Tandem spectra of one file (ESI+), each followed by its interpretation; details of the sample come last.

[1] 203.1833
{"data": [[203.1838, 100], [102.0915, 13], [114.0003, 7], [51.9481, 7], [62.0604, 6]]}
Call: Composition C11H24NO2+; not identified further. What was isolated is the M+1 isotope of that ion. Confidence 0.98.

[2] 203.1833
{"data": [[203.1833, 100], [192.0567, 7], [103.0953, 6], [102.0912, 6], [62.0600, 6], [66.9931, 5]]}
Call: Composition C11H24NO2+; not identified further. What was isolated is the M+1 isotope of that ion.

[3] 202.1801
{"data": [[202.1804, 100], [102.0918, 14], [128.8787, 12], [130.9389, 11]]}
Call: Likely formula C11H23NO2 ([M+H]+, ion C11H24NO2+).

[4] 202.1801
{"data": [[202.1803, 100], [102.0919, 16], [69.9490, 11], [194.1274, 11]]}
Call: Likely formula C11H23NO2 ([M+H]+, ion C11H24NO2+).

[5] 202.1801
{"data": [[202.1803, 100, "C11H24NO2+ (precursor)"], [102.0914, 18, "C5H12NO+"], [62.0601, 8, "C2H8NO+"]]}
Call: [M+H]+ of C11H23NO2; best candidate, uncertain: 4-Hydroxy-1-(2-hydroxyethyl)-2,2,6,6-tetramethylpiperidine, CC1(C)CC(O)CC(C)(C)N1CCO. Confidence 0.70.
Ranked candidates for C11H23NO2 [M+H]+: 70% 4-Hydroxy-1-(2-hydroxyethyl)-2,2,6,6-tetramethylpiperidine, CC1(C)CC(O)CC(C)(C)N1CCO; 30% something else

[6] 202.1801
{"data": [[202.1801, 100, "C11H24NO2+ (precursor)"], [102.0918, 33, "C5H12NO+"], [186.1678, 12]]}
Call: [M+H]+ of C11H23NO2; best candidate, uncertain: 4-Hydroxy-1-(2-hydroxyethyl)-2,2,6,6-tetramethylpiperidine, CC1(C)CC(O)CC(C)(C)N1CCO. This scan alone may not settle the call. Confidence 0.65.
Ranked candidates for C11H23NO2 [M+H]+: 65% 4-Hydroxy-1-(2-hydroxyethyl)-2,2,6,6-tetramethylpiperidine, CC1(C)CC(O)CC(C)(C)N1CCO; 35% something else

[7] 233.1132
{"data": [[233.1129, 100, "C9H17N2O5+ (precursor)"], [104.0706, 97, "C4H10NO2+"], [58.0652, 53, "C3H8N+"], [76.0216, 43]]}
Call: Likely formula C9H16N2O5 ([M+H]+, ion C9H17N2O5+). Confidence 0.75.
Ranked candidates for C9H16N2O5 [M+H]+: 23% gamma-Glutamyl-2-aminobutyric acid, CCC(NC(=O)CCC(N)C(=O)O)C(=O)O; 3% gamma-glutamyl-alpha-aminobutyrate, CCC(N)C(=O)OC(=O)CCC(N)C(=O)O; 74% something else

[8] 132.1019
{"data": [[86.0965, 100, "C5H12N+"], [132.1020, 31, "C6H14NO2+ (precursor)"]]}
Call: [M+H]+ of C6H13NO2; a weak lead is Leucine, CC(C)CC(N)C(=O)O or something close to it. Class: Carboxylic acids and derivatives. Confidence 0.56.
Ranked candidates for C6H13NO2 [M+H]+: 56% Leucine, CC(C)CC(N)C(=O)O; 8% Isoleucine, CCC(C)C(N)C(=O)O; 36% something else
